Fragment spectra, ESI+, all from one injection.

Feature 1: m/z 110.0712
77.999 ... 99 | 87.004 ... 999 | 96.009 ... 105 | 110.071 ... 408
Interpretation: Tentative composition C5H8N3+. The call may need more than this one scan. Some main peaks are unassigned, so the spectrum may be mixed. Eluted at 8.1 min.

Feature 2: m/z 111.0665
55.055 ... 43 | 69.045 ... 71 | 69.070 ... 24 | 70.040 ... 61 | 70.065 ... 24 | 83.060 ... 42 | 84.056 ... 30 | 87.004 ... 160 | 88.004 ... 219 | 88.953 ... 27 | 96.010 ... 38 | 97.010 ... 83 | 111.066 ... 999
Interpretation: Ion C4H7N4+, likely [M+H]+ of C4H6N4; structure open. Eluted at 7.9 min.

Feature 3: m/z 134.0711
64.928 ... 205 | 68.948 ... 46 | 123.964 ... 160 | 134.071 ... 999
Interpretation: The ion is C7H8N3+. A better scan would help confirm this. Eluted at 7.6 min.

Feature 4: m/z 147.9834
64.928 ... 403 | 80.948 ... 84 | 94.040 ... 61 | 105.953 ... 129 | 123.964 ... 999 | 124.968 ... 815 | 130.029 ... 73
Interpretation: Likely inorganic or metal-containing ion. Eluted at 8.9 min.

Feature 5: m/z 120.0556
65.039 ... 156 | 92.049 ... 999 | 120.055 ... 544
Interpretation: The ion is C6H6N3+. Eluted at 7.8 min.

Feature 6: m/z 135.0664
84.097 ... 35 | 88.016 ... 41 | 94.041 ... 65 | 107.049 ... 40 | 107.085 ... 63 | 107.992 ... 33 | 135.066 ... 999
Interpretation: Tentative composition C6H7N4+. Eluted at 9.0 min.

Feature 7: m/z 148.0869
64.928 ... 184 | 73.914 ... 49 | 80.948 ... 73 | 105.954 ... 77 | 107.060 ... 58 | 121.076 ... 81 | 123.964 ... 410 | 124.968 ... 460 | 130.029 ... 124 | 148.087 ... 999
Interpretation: Tentative composition C8H10N3+. Some main peaks are unassigned, so the spectrum may be mixed. Eluted at 8.2 min.

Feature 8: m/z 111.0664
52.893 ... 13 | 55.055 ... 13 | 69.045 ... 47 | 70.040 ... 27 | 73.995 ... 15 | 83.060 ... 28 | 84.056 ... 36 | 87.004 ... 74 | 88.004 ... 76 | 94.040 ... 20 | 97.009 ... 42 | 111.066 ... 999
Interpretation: The ion is C4H7N4+. Eluted at 8.3 min.

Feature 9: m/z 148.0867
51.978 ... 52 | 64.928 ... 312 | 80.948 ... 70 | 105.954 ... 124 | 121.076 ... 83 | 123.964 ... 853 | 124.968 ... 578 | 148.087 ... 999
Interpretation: Tentative composition C8H10N3+. Some main peaks are unassigned, so the spectrum may be mixed. Eluted at 9.1 min.

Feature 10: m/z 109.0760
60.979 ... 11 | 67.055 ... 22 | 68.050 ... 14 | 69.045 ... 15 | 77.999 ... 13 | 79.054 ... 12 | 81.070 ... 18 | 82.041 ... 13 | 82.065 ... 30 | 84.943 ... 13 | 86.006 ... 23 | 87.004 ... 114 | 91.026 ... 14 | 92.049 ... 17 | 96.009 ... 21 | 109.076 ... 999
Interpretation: Ion C6H9N2+, likely [M+H]+ of C6H8N2; structure open. Eluted at 9.0 min.

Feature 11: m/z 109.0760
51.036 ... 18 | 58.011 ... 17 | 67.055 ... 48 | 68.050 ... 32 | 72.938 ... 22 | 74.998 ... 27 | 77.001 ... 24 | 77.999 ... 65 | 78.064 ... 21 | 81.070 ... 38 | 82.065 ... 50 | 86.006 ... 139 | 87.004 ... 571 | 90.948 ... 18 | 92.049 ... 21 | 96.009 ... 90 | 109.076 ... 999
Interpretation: Ion C6H9N2+, likely [M+H]+ of C6H8N2; structure open. Eluted at 8.2 min.

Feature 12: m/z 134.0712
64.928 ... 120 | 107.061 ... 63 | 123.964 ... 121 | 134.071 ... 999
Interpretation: The ion is C7H8N3+. Eluted at 10.6 min.

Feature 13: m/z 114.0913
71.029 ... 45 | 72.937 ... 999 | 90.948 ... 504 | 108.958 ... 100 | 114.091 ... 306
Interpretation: Tentative composition C6H12NO+. Some main peaks are unassigned, so the spectrum may be mixed. Eluted at 7.3 min.

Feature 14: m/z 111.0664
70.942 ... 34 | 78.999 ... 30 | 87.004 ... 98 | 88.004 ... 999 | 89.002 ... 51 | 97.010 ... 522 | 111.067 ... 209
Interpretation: Tentative composition C4H7N4+. The call may need more than this one scan. Some main peaks are unassigned, so the spectrum may be mixed. Eluted at 11.9 min.

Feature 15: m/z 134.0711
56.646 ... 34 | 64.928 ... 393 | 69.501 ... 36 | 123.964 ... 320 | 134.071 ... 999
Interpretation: The ion is C7H8N3+. A better scan would help confirm this. Eluted at 11.4 min.

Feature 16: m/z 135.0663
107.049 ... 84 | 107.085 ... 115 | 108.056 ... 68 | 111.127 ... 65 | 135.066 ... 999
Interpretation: Ion C6H7N4+, likely [M+H]+ of C6H6N4; structure open. Eluted at 8.6 min.

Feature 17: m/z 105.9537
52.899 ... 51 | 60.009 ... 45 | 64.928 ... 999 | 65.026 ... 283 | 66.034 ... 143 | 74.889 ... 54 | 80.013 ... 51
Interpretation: Unassigned. Eluted at 8.3 min.

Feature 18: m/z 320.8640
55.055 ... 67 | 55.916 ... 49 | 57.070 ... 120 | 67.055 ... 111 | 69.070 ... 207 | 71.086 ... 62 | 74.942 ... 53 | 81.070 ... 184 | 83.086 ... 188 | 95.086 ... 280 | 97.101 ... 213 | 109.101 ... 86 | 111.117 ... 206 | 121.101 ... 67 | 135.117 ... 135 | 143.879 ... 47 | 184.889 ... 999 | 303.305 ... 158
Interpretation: By mass alone: 111.117 C8H15+, 109.101 C8H13+, 97.101 C7H13+, 95.086 C7H11+, 83.086 C6H11+, 81.070 C6H9+, 71.086 C5H11+, 69.070 C5H9+, 67.055 C5H7+, 57.070 C4H9+, 55.055 C4H7+. Eluted at 9.2 min.

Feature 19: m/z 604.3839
87.044 ... 259 (C4H7O2+) | 110.938 ... 67 | 121.065 ... 158 (C8H9O+) | 126.864 ... 55 | 163.075 ... 185 (C10H11O2+) | 177.127 ... 999 (C12H17O+ (*Cc1cc(C)c(O)c(C(C)(C)C)c1)) | 207.101 ... 541 (C12H15O3+) | 219.137 ... 75 (C14H19O2+ (*C(=O)CCc1cc(C)c(O)c(C(C)(C)C)c1)) | 263.164 ... 616 (C16H23O3+ (*CCOC(=O)CCc1cc(C)c(O)c(C(C)(C)C)c1))
Interpretation: Likely Cc1cc(CCC(=O)OCCOCCOCCOC(=O)CCc2cc(C)c(O)c(C(C)(C)C)c2)cc(C(C)(C)C)c1O (C34H50O8, [M+NH4]+). Class: Benzene and substituted derivatives. Eluted at 7.2 min.
Chance of each structure for C34H50O8 [M+NH4]+: Cc1cc(CCC(=O)OCCOCCOCCOC(=O)CCc2cc(C)c(O)c(C(C)(C)C)c2)cc(C(C)(C)C)c1O: 0.85 | not listed: 0.15

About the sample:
Source given for the study: environmental samples
Instrument: Q Exactive
Method: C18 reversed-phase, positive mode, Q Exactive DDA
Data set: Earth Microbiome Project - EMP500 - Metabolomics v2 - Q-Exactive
